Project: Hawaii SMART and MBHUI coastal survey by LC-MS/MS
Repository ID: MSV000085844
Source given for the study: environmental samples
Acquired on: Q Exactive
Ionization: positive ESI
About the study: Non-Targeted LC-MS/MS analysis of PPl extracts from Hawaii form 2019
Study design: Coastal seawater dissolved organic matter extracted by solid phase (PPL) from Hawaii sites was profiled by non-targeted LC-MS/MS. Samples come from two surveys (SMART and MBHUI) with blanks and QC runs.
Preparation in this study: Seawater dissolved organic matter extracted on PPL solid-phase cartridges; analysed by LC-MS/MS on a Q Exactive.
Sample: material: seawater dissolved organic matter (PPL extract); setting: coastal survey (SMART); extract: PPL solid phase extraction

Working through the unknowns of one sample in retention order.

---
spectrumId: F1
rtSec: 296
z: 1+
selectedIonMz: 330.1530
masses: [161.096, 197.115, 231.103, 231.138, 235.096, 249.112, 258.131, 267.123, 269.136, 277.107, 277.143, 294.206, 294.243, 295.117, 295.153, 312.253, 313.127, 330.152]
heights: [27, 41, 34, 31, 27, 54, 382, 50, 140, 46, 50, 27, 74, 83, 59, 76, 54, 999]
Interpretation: Mass differences fit NH3 to 313.127, H2O + NH3 to 295.117. Fragments with one fitting formula: 161.096 C11H13O+. Formula candidates: C19H24NO2S+ (score 0.10, explains 32%). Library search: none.

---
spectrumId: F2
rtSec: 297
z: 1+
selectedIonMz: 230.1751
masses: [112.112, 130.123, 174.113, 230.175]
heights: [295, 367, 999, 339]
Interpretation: [M+H]+ of C12H23NO3, probably Icaridin, CCC(C)OC(=O)N1CCCCC1CCO. Class: Piperidines. Estimated probability 0.81.
Annotated peaks: 230.175 precursor; 174.113 C8H16NO3+ (piece *OC(=O)N1CCCCC1CCO); 130.123 C7H16NO+ (piece *N1CCCCC1CCO); 112.112 C7H14N+
Structure candidates for C12H23NO3 [M+H]+, most likely first: Icaridin, CCC(C)OC(=O)N1CCCCC1CCO 0.81; other 0.19

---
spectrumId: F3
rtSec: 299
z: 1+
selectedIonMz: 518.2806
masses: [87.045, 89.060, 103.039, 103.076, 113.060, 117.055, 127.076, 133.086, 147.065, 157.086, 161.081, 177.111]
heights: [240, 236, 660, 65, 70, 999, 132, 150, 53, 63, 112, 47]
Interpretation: Tentatively COC(=O)COCCOCCOCCOCCOCCOCCOCCOCCOCC(=O)O (C21H40O13, [M+NH4]+). Class: Carboxylic acids and derivatives. Estimated probability 0.66.
Annotated peaks: 177.111 C8H17O4+; 161.081 C7H13O4+; 157.086 C8H13O3+; 147.065 C6H11O4+; 133.086 C6H13O3+; 127.076 C7H11O2+; 117.055 C5H9O3+; 113.060 C6H9O2+; 103.076 C5H11O2+; 103.039 C4H7O3+; 89.060 C4H9O2+; 87.045 C4H7O2+
Structure candidates for C21H40O13 [M+NH4]+, most likely first: COC(=O)COCCOCCOCCOCCOCCOCCOCCOCCOCC(=O)O 0.66; other 0.34

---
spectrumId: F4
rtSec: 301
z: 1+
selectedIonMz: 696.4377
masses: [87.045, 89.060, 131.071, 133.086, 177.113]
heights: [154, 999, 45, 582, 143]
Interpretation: [M+NH4]+ of C30H62O16, probably HO-PEG15-OH, OCCOCCOCCOCCOCCOCCOCCOCCOCCOCCOCCOCCOCCOCCOCCO. Class: Organooxygen compounds. Estimated probability 0.89.
Annotated peaks: 177.113 C8H17O4+ (piece *CCOCCOCCOCCO); 133.086 C6H13O3+ (piece *CCOCCOCCO); 131.071 C6H11O3+; 89.060 C4H9O2+ (piece *CCOCCO); 87.045 C4H7O2+
Structure candidates for C30H62O16 [M+NH4]+, most likely first: HO-PEG15-OH, OCCOCCOCCOCCOCCOCCOCCOCCOCCOCCOCCOCCOCCOCCOCCO 0.89; other 0.11

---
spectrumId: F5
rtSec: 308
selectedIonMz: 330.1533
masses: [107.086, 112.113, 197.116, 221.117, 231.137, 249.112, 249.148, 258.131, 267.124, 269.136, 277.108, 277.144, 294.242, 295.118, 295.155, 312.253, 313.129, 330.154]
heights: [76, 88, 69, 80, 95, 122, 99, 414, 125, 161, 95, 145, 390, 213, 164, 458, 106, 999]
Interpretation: Ion formula probably C15H24NO7+. This ion alone may not settle the call.

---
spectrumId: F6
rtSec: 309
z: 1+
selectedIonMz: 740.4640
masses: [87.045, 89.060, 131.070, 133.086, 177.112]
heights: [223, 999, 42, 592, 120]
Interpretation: [M+NH4]+ of C32H66O17, probably HO-PEG16-OH, OCCOCCOCCOCCOCCOCCOCCOCCOCCOCCOCCOCCOCCOCCOCCOCCO. Class: Organooxygen compounds. Estimated probability 0.84.
Annotated peaks: 177.112 C8H17O4+ (piece *CCOCCOCCOCCO); 133.086 C6H13O3+ (piece *CCOCCOCCO); 131.070 C6H11O3+; 89.060 C4H9O2+ (piece *CCOCCO); 87.045 C4H7O2+
Structure candidates for C32H66O17 [M+NH4]+, most likely first: HO-PEG16-OH, OCCOCCOCCOCCOCCOCCOCCOCCOCCOCCOCCOCCOCCOCCOCCOCCO 0.84; other 0.16

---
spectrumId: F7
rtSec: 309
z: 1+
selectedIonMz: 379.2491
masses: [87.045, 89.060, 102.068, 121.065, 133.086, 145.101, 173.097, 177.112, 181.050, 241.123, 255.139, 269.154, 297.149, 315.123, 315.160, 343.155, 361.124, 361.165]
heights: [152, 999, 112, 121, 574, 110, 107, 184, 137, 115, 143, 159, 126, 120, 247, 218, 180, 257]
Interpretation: Ion formula probably C22H35O5+. Estimated probability 0.76.
Annotated peaks: 181.050 C9H9O4+; 173.097 C12H13O+; 145.101 C11H13+; 121.065 C8H9O+; 87.045 C4H7O2+

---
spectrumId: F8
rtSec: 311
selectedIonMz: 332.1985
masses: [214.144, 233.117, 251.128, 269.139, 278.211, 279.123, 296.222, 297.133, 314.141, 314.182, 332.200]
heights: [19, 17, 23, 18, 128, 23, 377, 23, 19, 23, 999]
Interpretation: Mass differences fit HCl to 296.222. Formula candidates: C17H31ClNO3+ (score 0.13, explains 56%). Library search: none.

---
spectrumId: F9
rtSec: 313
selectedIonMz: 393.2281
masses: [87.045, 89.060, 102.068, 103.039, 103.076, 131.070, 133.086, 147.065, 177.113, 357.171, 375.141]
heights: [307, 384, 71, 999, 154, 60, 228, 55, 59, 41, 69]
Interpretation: Fragments with one fitting formula: 147.065 C6H11O4+, 133.086 C6H13O3+, 131.070 C6H11O3+, 103.076 C5H11O2+, 103.039 C4H7O3+, 89.060 C4H9O2+, 87.045 C4H7O2+. Often a marker: 133.086 (polyethylene glycol unit), 89.060 (polyethylene glycol unit); isomers are possible. Formula candidates: C22H33O6+ (score 0.35, explains 74%). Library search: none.

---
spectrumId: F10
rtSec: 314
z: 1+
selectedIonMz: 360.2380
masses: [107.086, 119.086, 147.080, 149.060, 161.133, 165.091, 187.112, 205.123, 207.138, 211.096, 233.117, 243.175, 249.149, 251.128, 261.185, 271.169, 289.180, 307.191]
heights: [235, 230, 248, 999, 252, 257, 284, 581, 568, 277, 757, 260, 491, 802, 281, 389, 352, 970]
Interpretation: Likely formula C18H30O6 ([M+NH4]+, ion C18H34NO6+). Estimated probability 0.90.
Annotated peaks: 307.191 C18H27O4+ (2 H2O + NH3 lost); 289.180 C18H25O3+ (H9NO3 lost); 271.169 C18H23O2+ (H11NO4 lost); 261.185 C17H25O2+ (CH9NO4 lost); 249.149 C15H21O3+; 243.175 C17H23O+; 187.112 C13H15O+; 165.091 C10H13O2+; 161.133 C12H17+; 149.060 C9H9O2+; 147.080 C10H11O+; 119.086 C9H11+; 107.086 C8H11+

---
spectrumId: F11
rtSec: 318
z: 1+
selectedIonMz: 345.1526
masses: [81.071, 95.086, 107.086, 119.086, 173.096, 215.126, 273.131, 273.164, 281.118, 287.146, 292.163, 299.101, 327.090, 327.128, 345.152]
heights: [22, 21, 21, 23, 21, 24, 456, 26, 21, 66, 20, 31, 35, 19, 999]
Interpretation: Ion formula probably C14H26NaO8+. Estimated probability 0.53.
Annotated peaks: 345.152 precursor; 287.146 C12H24NaO6+ (C2H2O2 lost); 273.131 C11H22NaO6+ (C3H4O2 lost); 215.126 C9H20NaO4+; 173.096 C12H13O+; 119.086 C9H11+; 107.086 C8H11+; 95.086 C7H11+; 81.071 C6H9+

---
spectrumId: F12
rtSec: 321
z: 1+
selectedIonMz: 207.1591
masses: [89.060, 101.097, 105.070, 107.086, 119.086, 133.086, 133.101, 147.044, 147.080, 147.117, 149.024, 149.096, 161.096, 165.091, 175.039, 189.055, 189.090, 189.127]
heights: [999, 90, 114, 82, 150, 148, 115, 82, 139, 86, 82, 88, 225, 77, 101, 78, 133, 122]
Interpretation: Tentatively Triethylene glycol monobutyl ether, CCCCOCCOCCOCCO or a related isomer (C10H22O4, [M+H]+). Class: Organooxygen compounds. Estimated probability 0.63.
Annotated peaks: 133.086 C6H13O3+ (C4H10O lost); 119.086 C9H11+ (CH12O4 lost); 107.086 C8H11+; 105.070 C8H9+; 101.097 C6H13O+; 89.060 C4H9O2+

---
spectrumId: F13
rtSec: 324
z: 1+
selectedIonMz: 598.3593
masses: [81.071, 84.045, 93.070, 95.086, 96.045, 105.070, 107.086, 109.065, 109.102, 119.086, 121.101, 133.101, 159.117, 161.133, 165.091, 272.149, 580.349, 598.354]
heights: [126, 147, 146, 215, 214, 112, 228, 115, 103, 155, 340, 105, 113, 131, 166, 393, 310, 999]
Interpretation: Mass differences fit H2O to 580.349. Formula candidates: C31H52NO10+ (score 0.90, explains 96%). If C31H52NO10+: fragment formulas: 580.349 C31H50NO9+, 272.149 C13H22NO5+, 165.091 C10H13O2+, 161.133 C12H17+, 159.117 C12H15+, 133.101 C10H13+, 121.101 C9H13+, 119.086 C9H11+, 109.102 C8H13+, 109.065 C7H9O+, 107.086 C8H11+, 105.070 C8H9+, 96.045 C5H6NO+, 95.086 C7H11+, 93.070 C7H9+, 84.045 C4H6NO+, 81.071 C6H9+. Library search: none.

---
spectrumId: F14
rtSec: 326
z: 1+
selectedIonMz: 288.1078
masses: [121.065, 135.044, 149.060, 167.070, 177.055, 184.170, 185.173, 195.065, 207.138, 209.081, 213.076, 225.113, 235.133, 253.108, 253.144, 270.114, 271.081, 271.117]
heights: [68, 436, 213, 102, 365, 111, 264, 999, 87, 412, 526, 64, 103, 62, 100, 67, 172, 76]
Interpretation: Likely formula C12H14O7 ([M+NH4]+, ion C12H18NO7+). Estimated probability 0.75.
Annotated peaks: 271.081 C12H15O7+ (NH3 lost); 213.076 C10H13O5+ (C2H5NO2 lost); 209.081 C11H13O4+ (CH5NO3 lost); 195.065 C10H11O4+ (C2H7NO3 lost); 177.055 C10H9O3+; 167.070 C9H11O3+; 149.060 C9H9O2+; 135.044 C8H7O2+; 121.065 C8H9O+

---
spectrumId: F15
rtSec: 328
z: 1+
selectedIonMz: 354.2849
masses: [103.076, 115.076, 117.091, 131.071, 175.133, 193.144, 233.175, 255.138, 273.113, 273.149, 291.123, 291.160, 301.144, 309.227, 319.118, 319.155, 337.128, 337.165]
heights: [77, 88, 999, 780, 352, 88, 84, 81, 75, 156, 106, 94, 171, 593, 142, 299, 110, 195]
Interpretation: Ion formula probably C17H40NO6+. Estimated probability 0.59.
Annotated peaks: 309.227 C15H33O6+ (C2H7N lost); 193.144 C9H21O4+; 175.133 C9H19O3+; 131.071 C6H11O3+; 117.091 C6H13O2+; 115.076 C6H11O2+; 103.076 C5H11O2+

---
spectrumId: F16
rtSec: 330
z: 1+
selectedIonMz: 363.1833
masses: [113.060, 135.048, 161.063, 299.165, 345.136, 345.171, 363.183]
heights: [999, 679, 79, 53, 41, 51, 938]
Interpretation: Fragments with one fitting formula: 113.060 C6H9O2+. Formula candidates: C17H31O6S+ (score 0.32, explains 63%). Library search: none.

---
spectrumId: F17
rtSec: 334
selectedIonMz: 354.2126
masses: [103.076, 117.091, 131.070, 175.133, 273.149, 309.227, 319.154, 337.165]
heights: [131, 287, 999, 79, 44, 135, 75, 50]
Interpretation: Likely formula C15H28O8 ([M+NH4]+, ion C15H32NO8+). Estimated probability 0.79.
Annotated peaks: 175.133 C9H19O3+; 131.070 C6H11O3+; 117.091 C6H13O2+; 103.076 C5H11O2+

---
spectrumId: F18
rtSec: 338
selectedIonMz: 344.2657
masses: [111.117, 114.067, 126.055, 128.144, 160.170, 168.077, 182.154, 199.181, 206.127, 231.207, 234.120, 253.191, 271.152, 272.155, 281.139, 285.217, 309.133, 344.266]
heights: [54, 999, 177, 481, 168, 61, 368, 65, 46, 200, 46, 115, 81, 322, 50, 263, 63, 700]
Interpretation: Formula candidates: C16H34N5O3+ (score 0.85, explains 68%). The first would be C16H33N5O3 as [M+H]+. If C16H34N5O3+: fragments: 285.217 C15H29N2O3+, 253.191 C14H25N2O2+, 231.207 C12H27N2O2+, 199.181 C11H23N2O+, 182.154 C11H20NO+, 168.077 C7H10N3O2+, 160.170 C9H22NO+, 128.144 C8H18N+, 126.055 C6H8NO2+, 114.067 C4H8N3O+, 111.117 C8H15+. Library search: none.

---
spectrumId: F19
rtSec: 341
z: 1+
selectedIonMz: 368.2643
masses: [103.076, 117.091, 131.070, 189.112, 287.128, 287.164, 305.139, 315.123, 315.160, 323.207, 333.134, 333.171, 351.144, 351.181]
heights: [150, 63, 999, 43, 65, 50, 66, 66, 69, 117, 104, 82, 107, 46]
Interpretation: Ion formula probably C17H38NO7+. Estimated probability 0.59.
Annotated peaks: 323.207 C15H31O7+ (C2H7N lost); 189.112 C9H17O4+; 131.070 C6H11O3+; 117.091 C6H13O2+; 103.076 C5H11O2+

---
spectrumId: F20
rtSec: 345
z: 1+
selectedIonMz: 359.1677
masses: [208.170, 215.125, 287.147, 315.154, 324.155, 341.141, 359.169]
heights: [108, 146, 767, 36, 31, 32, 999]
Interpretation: Ion formula probably C15H28NaO8+. This ion alone may not settle the call. Estimated probability 0.73.
Annotated peaks: 359.169 precursor; 287.147 C12H24NaO6+ (C3H4O2 lost); 215.125 C9H20NaO4+

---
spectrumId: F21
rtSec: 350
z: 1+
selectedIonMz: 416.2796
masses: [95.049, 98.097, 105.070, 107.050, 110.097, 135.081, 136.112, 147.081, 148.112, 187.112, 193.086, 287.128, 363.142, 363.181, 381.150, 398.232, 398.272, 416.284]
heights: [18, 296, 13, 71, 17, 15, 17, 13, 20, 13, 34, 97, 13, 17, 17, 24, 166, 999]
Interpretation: Fragments with one fitting formula: 148.112 C10H14N+, 136.112 C9H14N+, 135.081 C9H11O+, 110.097 C7H12N+, 107.050 C7H7O+, 98.097 C6H12N+, 95.049 C6H7O+. No formula scored well. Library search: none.

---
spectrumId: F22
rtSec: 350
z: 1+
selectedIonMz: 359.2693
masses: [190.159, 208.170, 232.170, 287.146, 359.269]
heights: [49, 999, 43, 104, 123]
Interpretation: Ion formula probably C22H35N2O2+. Estimated probability 0.58.
Annotated peaks: 359.269 precursor; 232.170 C15H22NO+; 208.170 C13H22NO+; 190.159 C13H20N+

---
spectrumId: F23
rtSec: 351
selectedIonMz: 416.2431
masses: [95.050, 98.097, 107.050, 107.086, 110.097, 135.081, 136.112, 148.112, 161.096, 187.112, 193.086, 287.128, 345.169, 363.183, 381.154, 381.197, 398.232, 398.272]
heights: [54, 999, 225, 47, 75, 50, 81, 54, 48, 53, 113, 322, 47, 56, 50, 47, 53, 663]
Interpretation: Likely formula C24H33NO5 ([M+H]+, ion C24H34NO5+). Estimated probability 0.71.
Annotated peaks: 398.232 C24H32NO4+ (H2O lost); 345.169 C20H25O5+ (C4H9N lost); 287.128 C17H19O4+; 193.086 C11H13O3+; 187.112 C13H15O+; 161.096 C11H13O+; 148.112 C10H14N+; 136.112 C9H14N+; 135.081 C9H11O+; 110.097 C7H12N+; 107.086 C8H11+; 107.050 C7H7O+; 98.097 C6H12N+; 95.050 C6H7O+

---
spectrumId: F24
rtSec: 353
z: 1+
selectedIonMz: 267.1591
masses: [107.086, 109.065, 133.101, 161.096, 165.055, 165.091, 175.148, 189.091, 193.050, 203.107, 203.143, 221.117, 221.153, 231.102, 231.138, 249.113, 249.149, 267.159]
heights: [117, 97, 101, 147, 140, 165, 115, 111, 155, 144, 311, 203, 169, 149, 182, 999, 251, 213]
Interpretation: Composition C15H23O4+; not identified further. Estimated probability 1.00.
Annotated peaks: 267.159 precursor; 249.149 C15H21O3+ (H2O lost); 231.138 C15H19O2+ (2 H2O lost); 221.153 C14H21O2+ (CH2O2 lost); 221.117 C13H17O3+ (C2H6O lost); 203.143 C14H19O+ (CH2O2 + H2O lost); 203.107 C13H15O2+ (C2H8O2 lost); 189.091 C12H13O2+ (C3H10O2 lost); 175.148 C13H19+ (C2H4O4 lost); 165.091 C10H13O2+; 165.055 C9H9O3+; 161.096 C11H13O+; 133.101 C10H13+; 109.065 C7H9O+; 107.086 C8H11+

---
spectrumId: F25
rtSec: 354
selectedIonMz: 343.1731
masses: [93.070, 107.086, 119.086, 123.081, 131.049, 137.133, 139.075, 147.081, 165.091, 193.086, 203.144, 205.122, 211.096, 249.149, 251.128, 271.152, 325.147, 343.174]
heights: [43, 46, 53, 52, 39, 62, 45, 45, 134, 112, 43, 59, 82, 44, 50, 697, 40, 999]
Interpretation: Ion formula probably C15H28NaO7+. Estimated probability 0.65.
Annotated peaks: 343.174 precursor; 271.152 C12H24NaO5+ (C3H4O2 lost); 251.128 C14H19O4+ (CH9NaO3 lost); 249.149 C15H21O3+ (H7NaO4 lost); 205.122 C13H17O2+; 203.144 C14H19O+; 165.091 C10H13O2+; 147.081 C10H11O+; 139.075 C8H11O2+; 137.133 C10H17+; 131.049 C9H7O+; 123.081 C8H11O+; 119.086 C9H11+; 107.086 C8H11+; 93.070 C7H9+
Structure candidates for C15H28O7 [M+Na]+, most likely first: C=CC(=O)OCCOCCOCCOCCOCCOCC 0.10; C=CC(=O)OC(C)COCC(COCC(C)O)OCC(C)O 0.04; other 0.86
